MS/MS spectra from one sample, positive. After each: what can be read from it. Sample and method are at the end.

Spectrum(id="S1", precursor_mz=845.4700, precursor_charge="1+", msms={434.2280: (91, "C18H38NNaO7P+"), 391.1863: 100, 373.1750: 32, 311.2174: 2, 293.2083: 2, 271.2278: 20, 195.0034: 3, 145.9979: 3, 120.9666: 6})
Annotation: Tentatively the lipid LPE 13:0 (C18H38NO7P, [2M+Na]+). This ion alone may not settle the call. It comes off at 4.5 min.

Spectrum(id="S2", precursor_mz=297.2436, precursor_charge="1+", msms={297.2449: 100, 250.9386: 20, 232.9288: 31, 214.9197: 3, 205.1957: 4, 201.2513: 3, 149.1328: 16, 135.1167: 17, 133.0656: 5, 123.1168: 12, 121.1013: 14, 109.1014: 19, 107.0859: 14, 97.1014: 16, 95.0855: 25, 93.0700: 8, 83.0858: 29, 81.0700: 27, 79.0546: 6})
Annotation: Small ions: 149.1328 C11H17+, 135.1167 C10H15+, 123.1168 C9H15+, 121.1013 C9H13+, 109.1014 C8H13+, 107.0859 C8H11+, 97.1014 C7H13+, 95.0855 C7H11+, 93.0700 C7H9+, 83.0858 C6H11+, 81.0700 C6H9+, 79.0546 C6H7+. No confident formula. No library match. It comes off at 4.6 min.

Spectrum(id="S3", precursor_mz=451.2470, precursor_charge="1+", msms={438.9962: 2, 433.2355: (14, "C21H38O7P+ (loss of H2O)"), 410.1787: 8, 310.2467: 4, 300.8285: 2, 297.2425: (100, "C18H33O3+ (loss of C3H7O5P)"), 223.2065: 3, 205.1950: 3, 155.0106: (49, "C3H8O5P+"), 149.1326: (7, "C11H17+"), 135.1169: (8, "C10H15+"), 123.1169: (10, "C9H15+"), 121.1013: (11, "C9H13+"), 109.1013: (14, "C8H13+"), 107.0856: 4, 98.9843: (20, "H4O4P+"), 97.1013: 4, 95.0857: (13, "C7H11+"), 83.0858: (11, "C6H11+"), 81.0702: (17, "C6H9+"), 79.9827: 2, 79.0548: 3})
Annotation: Tentatively the lipid LPG 15:1 (C21H41O9P, [M+H-H2O]+). It comes off at 4.7 min.

Spectrum(id="S4", precursor_mz=484.2694, precursor_charge="1+", msms={423.1892: 3, 379.2262: (12, "C18H36O6P+ (loss of C3H7NO3)"), 312.2609: 42, 311.2580: (5, "C19H35O3+ (loss of C2H8NO6P)"), 299.2581: (100, "C18H35O3+ (loss of C3H8NO6P)"), 266.2481: 2, 185.9906: 3, 173.0215: (4, "C3H10O6P+"), 167.9796: 9, 155.0105: (34, "C3H8O5P+"), 124.9378: 6, 123.1165: 3, 111.1171: (5, "C8H15+"), 109.1014: (8, "C8H13+"), 106.0501: (19, "C3H8NO3+"), 98.9843: (9, "H4O4P+"), 97.1015: 3, 95.0858: (13, "C7H11+"), 88.0395: (36, "C3H6NO2+"), 85.1014: 3, 83.0859: (7, "C6H11+"), 81.0700: (8, "C6H9+")})
Annotation: Tentatively the lipid LPS 15:0 (C21H42NO9P, [M+H]+). It comes off at 4.9 min.

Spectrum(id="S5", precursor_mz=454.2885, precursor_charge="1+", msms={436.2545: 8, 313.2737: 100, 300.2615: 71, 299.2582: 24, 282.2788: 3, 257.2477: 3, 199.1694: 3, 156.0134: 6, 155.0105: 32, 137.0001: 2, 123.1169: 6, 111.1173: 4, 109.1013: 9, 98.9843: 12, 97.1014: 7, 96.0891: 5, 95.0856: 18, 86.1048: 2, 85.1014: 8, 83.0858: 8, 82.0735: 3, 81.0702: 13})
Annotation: Small ions: 123.1169 C9H15+, 109.1013 C8H13+, 97.1014 C7H13+, 95.0856 C7H11+, 85.1014 C6H13+, 83.0858 C6H11+, 81.0702 C6H9+. No confident formula. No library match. It comes off at 5.0 min.

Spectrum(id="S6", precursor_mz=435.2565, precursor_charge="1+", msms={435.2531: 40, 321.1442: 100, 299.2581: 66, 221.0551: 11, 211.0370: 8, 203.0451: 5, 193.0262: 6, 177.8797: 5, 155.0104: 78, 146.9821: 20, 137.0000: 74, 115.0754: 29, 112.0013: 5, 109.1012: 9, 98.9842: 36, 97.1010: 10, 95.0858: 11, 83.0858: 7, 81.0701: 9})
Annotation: Small ions: 115.0754 C6H11O2+, 109.1012 C8H13+, 97.1010 C7H13+, 95.0858 C7H11+, 83.0858 C6H11+, 81.0701 C6H9+. No confident formula. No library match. It comes off at 5.1 min.

Spectrum(id="S7", precursor_mz=499.3040, precursor_charge="1+", msms={463.2826: 2, 453.3760: 1, 339.3526: 1, 327.2896: (100, "C20H39O3+ (loss of C3H9O6P)"), 159.0058: 1, 155.0104: (13, "C3H8O5P+"), 123.1175: 2, 109.1013: (5, "C8H13+"), 98.9845: (5, "H4O4P+"), 97.1014: 2, 95.0858: (12, "C7H11+"), 85.1015: 3, 83.0860: 2, 81.0702: 3})
Annotation: Tentatively the lipid LPG 17:0 (C23H47O9P, [M+H]+). It comes off at 5.3 min.

Spectrum(id="S8", precursor_mz=381.2755, precursor_charge="1+", msms={381.2773: (8, "C21H37N2O4+ (precursor)"), 351.2650: (41, "C20H35N2O3+ (loss of CH2O)"), 339.2627: 13, 326.2691: 3, 319.2381: (4, "C19H31N2O2+ (loss of C2H6O2)"), 309.2534: (100, "C18H33N2O2+ (loss of C3H4O2)"), 295.2384: 2, 278.2128: 3, 277.2275: (32, "C17H29N2O+ (loss of C4H8O3)"), 265.7828: 2, 260.2005: (4, "C17H26NO+ (loss of C4H11NO3)"), 253.1914: 3, 249.2327: 3, 226.1803: (10, "C13H24NO2+ (loss of C8H13NO2)"), 205.8432: 2, 126.1278: (4, "C8H16N+"), 95.0858: 2, 81.0706: 2})
Annotation: Tentative composition C21H37N2O4+. It comes off at 5.9 min.

Spectrum(id="S9", precursor_mz=874.6473, precursor_charge="1+", msms={543.2755: 2, 532.6462: 2, 394.4811: 2, 375.1500: 2, 366.8643: 2, 311.2941: (100, "C20H39O2+"), 182.0982: 2, 179.1962: 2, 177.1117: 2, 133.0857: (12, "C6H13O3+"), 89.0599: (22, "C4H9O2+"), 81.0706: 2})
Annotation: C44H92NO15+; most likely C44H88O15 as [M+NH4]+. No structure assigned. It comes off at 5.9 min.
Candidates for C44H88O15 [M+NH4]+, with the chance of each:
  CCCCCCCCCCCCCCCCCC(=O)OCCOCCOCCOCCOCCOCCOCCOCCOCCOCCOCCOCCOCCO (in silico): 22%
  none of these: 78%

Spectrum(id="S10", precursor_mz=704.5236, precursor_charge="1+", msms={659.1620: 2, 575.5034: (100, "C37H67O4+ (loss of CH8NO4P)"), 563.5029: (10, "C36H67O4+ (loss of C2H8NO4P)"), 561.2449: 2, 313.2762: 2, 269.2083: 2, 263.2370: 4, 226.2034: 2, 169.0261: (6, "C4H10O5P+"), 147.1170: 2, 135.1167: 3, 123.1168: (6, "C9H15+"), 121.1011: 3, 109.1013: (11, "C8H13+"), 97.1012: 4, 95.0855: (23, "C7H11+"), 93.0700: (6, "C7H9+"), 91.0690: 1, 85.1013: 3, 83.0856: (9, "C6H11+"), 82.8804: 2, 81.0701: (26, "C6H9+")})
Annotation: Tentatively CCCCCC=CCC=CCCCCCCCC(=O)OC(COC(=O)CCCCCCCCCCCCCCC)COP(=O)(O)OC or a related isomer (C38H71O8P, [M+NH4]+). Likely class: Glycerophospholipids. It comes off at 7.7 min.
Candidates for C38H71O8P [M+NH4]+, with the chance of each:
  CCCCCC=CCC=CCCCCCCCC(=O)OC(COC(=O)CCCCCCCCCCCCCCC)COP(=O)(O)OC: 54%
  CCCCCC=CCC=CCCCCCCCC(=O)OCC(COP(=O)(O)OC)OC(=O)CCCCCCCCCCCCCCC (in silico): 4%
  CCCCCC=CCCCCCCCC(=O)OCC(COP(=O)(O)OC)OC(=O)CCCCCCCC=CCCCCCCCCC: 3%
  none of these: 39%

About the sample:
Species: Bacillus cereus
Acquired on: Q Exactive
Preparation in this study: Solid LB culture, 48 h; LC-MS/MS on a Q Exactive.
Medium: LB agar
Time: 48 h
Strain: AH187
Title: Baccereus
